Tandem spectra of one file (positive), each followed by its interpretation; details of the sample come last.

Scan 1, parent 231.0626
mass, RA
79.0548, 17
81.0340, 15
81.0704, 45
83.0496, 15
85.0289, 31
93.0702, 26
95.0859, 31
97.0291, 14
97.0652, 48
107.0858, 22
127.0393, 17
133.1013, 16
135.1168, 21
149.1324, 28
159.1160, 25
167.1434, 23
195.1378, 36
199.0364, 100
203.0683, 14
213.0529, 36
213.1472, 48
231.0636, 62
Best ion formula, uncertain: C11H12NaO4+. tR 3.8 min.
Peak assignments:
231.0636 precursor
213.0529 C11H10NaO3+
203.0683 C10H12NaO3+
199.0364 C10H8NaO3+
127.0393 C6H7O3+
107.0858 C8H11+
97.0652 C6H9O+
97.0291 C5H5O2+
95.0859 C7H11+
93.0702 C7H9+
85.0289 C4H5O2+
83.0496 C5H7O+
81.0704 C6H9+
81.0340 C5H5O+
79.0548 C6H7+

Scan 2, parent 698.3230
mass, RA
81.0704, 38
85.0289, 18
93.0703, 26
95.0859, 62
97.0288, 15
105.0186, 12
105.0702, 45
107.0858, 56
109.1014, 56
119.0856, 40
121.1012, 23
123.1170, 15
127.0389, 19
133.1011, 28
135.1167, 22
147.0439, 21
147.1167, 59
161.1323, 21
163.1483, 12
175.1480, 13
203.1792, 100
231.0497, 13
Likely formula C30H48O17 ([M+NH4]+, ion C30H52NO17+). tR 3.8 min.
Peak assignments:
231.0497 C9H11O7+
203.1792 C15H23+
175.1480 C13H19+
163.1483 C12H19+
161.1323 C12H17+
147.1167 C11H15+
147.0439 C9H7O2+
135.1167 C10H15+
133.1011 C10H13+
127.0389 C6H7O3+
123.1170 C9H15+
121.1012 C9H13+
119.0856 C9H11+
109.1014 C8H13+
107.0858 C8H11+
105.0702 C8H9+
105.0186 C3H5O4+
97.0288 C5H5O2+
95.0859 C7H11+
93.0703 C7H9+
85.0289 C4H5O2+
81.0704 C6H9+

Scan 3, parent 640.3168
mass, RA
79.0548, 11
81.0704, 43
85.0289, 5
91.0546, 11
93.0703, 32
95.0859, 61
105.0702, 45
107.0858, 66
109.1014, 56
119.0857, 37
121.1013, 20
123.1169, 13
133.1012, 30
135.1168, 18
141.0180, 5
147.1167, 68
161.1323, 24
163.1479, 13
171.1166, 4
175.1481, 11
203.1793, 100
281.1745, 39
Likely formula C28H46O15 ([M+NH4]+, ion C28H50NO15+). This ion alone may not settle the call. tR 3.8 min.
Peak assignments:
281.1745 C16H25O4+
203.1793 C15H23+
175.1481 C13H19+
171.1166 C13H15+
163.1479 C12H19+
161.1323 C12H17+
147.1167 C11H15+
141.0180 C6H5O4+
135.1168 C10H15+
133.1012 C10H13+
123.1169 C9H15+
121.1013 C9H13+
119.0857 C9H11+
109.1014 C8H13+
107.0858 C8H11+
105.0702 C8H9+
95.0859 C7H11+
93.0703 C7H9+
91.0546 C7H7+
85.0289 C4H5O2+
81.0704 C6H9+
79.0548 C6H7+

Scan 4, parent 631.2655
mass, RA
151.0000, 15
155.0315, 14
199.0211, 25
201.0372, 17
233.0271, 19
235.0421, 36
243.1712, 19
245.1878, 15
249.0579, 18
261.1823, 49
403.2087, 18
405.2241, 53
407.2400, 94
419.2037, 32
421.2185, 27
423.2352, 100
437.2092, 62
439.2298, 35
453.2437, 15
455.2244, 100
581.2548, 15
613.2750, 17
Candidate ion formulas, none certain: C30H44N2NaO9S+, score 0.13. tR 3.8 min.

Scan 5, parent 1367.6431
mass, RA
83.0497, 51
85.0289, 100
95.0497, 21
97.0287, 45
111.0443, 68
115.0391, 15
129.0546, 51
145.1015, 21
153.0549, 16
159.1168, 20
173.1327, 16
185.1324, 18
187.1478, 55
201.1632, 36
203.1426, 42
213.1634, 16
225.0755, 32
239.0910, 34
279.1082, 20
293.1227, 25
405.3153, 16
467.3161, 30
Best ion formula, uncertain: C64H103O31+. tR 3.8 min.
Peak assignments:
467.3161 C30H43O4+
405.3153 C29H41O+
293.1227 C12H21O8+
279.1082 C11H19O8+
239.0910 C12H15O5+
225.0755 C11H13O5+
213.1634 C16H21+
203.1426 C14H19O+
201.1632 C15H21+
187.1478 C14H19+
185.1324 C14H17+
173.1327 C13H17+
159.1168 C12H15+
153.0549 C8H9O3+
145.1015 C11H13+
129.0546 C6H9O3+
115.0391 C5H7O3+
111.0443 C6H7O2+
97.0287 C5H5O2+
95.0497 C6H7O+
85.0289 C4H5O2+
83.0497 C5H7O+

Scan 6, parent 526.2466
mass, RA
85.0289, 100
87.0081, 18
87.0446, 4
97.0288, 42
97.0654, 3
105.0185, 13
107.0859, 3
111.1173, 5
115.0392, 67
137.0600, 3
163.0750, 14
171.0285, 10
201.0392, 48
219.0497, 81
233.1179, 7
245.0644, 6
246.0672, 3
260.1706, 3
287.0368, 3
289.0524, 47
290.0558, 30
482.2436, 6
Likely formula C22H36O13 ([M+NH4]+, ion C22H40NO13+). A better scan would help confirm this. tR 3.8 min.
Peak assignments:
233.1179 C14H17O3+
219.0497 C8H11O7+
201.0392 C8H9O6+
171.0285 C7H7O5+
163.0750 C10H11O2+
115.0392 C5H7O3+
111.1173 C8H15+
105.0185 C3H5O4+
97.0288 C5H5O2+
87.0446 C4H7O2+
87.0081 C3H3O3+
85.0289 C4H5O2+

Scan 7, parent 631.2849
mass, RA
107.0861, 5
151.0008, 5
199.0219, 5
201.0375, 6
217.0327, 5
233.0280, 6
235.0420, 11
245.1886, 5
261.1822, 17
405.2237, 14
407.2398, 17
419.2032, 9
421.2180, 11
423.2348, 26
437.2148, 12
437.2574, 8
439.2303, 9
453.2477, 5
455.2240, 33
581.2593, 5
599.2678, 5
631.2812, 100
Fragments with one fitting formula: 107.0861 C8H11+. tR 3.8 min.

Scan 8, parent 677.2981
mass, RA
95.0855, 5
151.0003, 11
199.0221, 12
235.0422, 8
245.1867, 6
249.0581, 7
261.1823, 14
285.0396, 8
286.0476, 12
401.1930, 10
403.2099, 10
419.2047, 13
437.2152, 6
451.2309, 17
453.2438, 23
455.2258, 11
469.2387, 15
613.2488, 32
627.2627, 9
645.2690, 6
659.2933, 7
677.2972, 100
Fragments with one fitting formula: 95.0855 C7H11+. tR 3.8 min.

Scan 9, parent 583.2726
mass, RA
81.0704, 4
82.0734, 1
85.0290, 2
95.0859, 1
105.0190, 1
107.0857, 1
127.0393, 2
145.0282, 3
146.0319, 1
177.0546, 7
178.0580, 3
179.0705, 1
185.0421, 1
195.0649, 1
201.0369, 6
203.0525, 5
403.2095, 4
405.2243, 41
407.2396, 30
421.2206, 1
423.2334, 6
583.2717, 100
Best ion formula, uncertain: C27H44NaO12+. A better scan would help confirm this. tR 3.9 min.
Peak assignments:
583.2717 precursor
407.2396 C21H36NaO6+
405.2243 C21H34NaO6+
403.2095 C21H32NaO6+
203.0525 C6H12NaO6+
201.0369 C6H10NaO6+
177.0546 C10H9O3+
145.0282 C9H5O2+
127.0393 C6H7O3+
85.0290 C4H5O2+
81.0704 C6H9+

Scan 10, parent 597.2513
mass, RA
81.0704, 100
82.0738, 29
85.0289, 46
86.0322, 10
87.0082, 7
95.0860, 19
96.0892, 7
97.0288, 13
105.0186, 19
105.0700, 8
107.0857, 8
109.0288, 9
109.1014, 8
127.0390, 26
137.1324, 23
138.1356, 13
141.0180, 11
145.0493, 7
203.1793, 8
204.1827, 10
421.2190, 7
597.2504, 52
Best ion formula, uncertain: C27H42NaO13+. This ion alone may not settle the call. tR 3.9 min.
Peak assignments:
597.2504 precursor
421.2190 C21H34NaO7+
203.1793 C15H23+
145.0493 C6H9O4+
141.0180 C6H5O4+
137.1324 C10H17+
127.0390 C6H7O3+
109.1014 C8H13+
109.0288 C6H5O2+
107.0857 C8H11+
105.0700 C8H9+
105.0186 C3H5O4+
97.0288 C5H5O2+
95.0860 C7H11+
87.0082 C3H3O3+
85.0289 C4H5O2+
81.0704 C6H9+

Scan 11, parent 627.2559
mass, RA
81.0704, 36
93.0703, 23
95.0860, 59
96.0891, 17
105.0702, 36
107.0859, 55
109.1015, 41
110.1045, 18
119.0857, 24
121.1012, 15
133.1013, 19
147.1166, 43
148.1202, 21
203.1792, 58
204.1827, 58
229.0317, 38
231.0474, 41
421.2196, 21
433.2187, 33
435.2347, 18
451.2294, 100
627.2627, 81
Candidate ion formulas, none certain: C35H40NaO9+, score 0.28. Fragments with one fitting formula: 147.1166 C11H15+, 133.1013 C10H13+, 121.1012 C9H13+, 119.0857 C9H11+, 109.1015 C8H13+, 107.0859 C8H11+, 105.0702 C8H9+, 95.0860 C7H11+, 93.0703 C7H9+, 81.0704 C6H9+. tR 3.9 min.

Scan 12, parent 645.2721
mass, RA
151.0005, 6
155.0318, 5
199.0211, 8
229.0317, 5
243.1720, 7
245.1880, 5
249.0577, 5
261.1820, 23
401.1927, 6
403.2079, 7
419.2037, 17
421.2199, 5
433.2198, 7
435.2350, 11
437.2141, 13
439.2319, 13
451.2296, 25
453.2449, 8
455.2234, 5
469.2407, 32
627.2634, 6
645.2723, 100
Likely formula C28H46O15 ([M+Na]+, ion C28H46NaO15+). tR 3.9 min.
Peak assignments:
645.2723 precursor
627.2634 C28H44NaO14+
469.2407 C22H38NaO9+
453.2449 C22H38NaO8+
451.2296 C22H36NaO8+
437.2141 C21H34NaO8+
435.2350 C22H36NaO7+
433.2198 C22H34NaO7+
421.2199 C21H34NaO7+
419.2037 C21H32NaO7+
401.1927 C21H30NaO6+
261.1820 C15H26NaO2+
249.0577 C7H14NaO8+
245.1880 C15H26NaO+
243.1720 C15H24NaO+
229.0317 C7H10NaO7+
199.0211 C6H8NaO6+
155.0318 C5H8NaO4+
151.0005 C5H4NaO4+

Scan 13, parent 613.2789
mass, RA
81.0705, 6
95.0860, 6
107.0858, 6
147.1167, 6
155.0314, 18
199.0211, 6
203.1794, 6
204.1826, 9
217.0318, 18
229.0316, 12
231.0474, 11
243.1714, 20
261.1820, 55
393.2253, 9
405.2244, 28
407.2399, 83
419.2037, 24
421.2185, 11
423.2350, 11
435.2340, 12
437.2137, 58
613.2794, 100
Fragments with one fitting formula: 147.1167 C11H15+, 107.0858 C8H11+, 95.0860 C7H11+. tR 3.9 min.

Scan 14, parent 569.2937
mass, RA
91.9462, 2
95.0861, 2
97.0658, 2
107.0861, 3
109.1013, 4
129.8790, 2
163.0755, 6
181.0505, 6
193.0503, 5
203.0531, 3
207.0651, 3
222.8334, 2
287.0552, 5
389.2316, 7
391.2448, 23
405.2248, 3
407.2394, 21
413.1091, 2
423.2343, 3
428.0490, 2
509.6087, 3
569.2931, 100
Likely formula C27H46O11 ([M+Na]+, ion C27H46NaO11+). tR 3.9 min.
Peak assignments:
569.2931 precursor
423.2343 C21H36NaO7+
407.2394 C21H36NaO6+
405.2248 C21H34NaO6+
391.2448 C21H36NaO5+
287.0552 C15H11O6+
207.0651 C11H11O4+
203.0531 C6H12NaO6+
193.0503 C10H9O4+
181.0505 C9H9O4+
163.0755 C10H11O2+
109.1013 C8H13+
107.0861 C8H11+
97.0658 C6H9O+
95.0861 C7H11+

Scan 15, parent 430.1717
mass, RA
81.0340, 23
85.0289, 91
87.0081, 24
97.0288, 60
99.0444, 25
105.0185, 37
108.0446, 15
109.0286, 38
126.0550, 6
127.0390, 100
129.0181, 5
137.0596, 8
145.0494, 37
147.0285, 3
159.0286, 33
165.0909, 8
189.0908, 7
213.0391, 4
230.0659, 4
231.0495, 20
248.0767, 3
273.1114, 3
[M+NH4]+ of C19H24O10; a weak lead is C=CCc1ccc(OC2OC(COC(=O)CC(=O)O)C(O)C(O)C2O)c(OC)c1 or something close to it. tR 3.9 min.
Chance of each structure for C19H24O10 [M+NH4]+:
C=CCc1ccc(OC2OC(COC(=O)CC(=O)O)C(O)C(O)C2O)c(OC)c1 (26%)
none of these (74%)
Peak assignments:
231.0495 C9H11O7+
213.0391 C9H9O6+
189.0908 C12H13O2+
165.0909 C10H13O2+
159.0286 C6H7O5+
145.0494 C6H9O4+
137.0596 C8H9O2+
129.0181 C5H5O4+
127.0390 C6H7O3+
109.0286 C6H5O2+
105.0185 C3H5O4+
99.0444 C5H7O2+
97.0288 C5H5O2+
87.0081 C3H3O3+
85.0289 C4H5O2+
81.0340 C5H5O+

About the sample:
Source: Stachytarpheta cayennensis
Instrument: Q Exactive
Material: plant
Latitude and longitude as deposited: 21.64 N, 158.05 W
Method: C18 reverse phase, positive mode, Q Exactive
Extract: methanol-water (4:1)
Project: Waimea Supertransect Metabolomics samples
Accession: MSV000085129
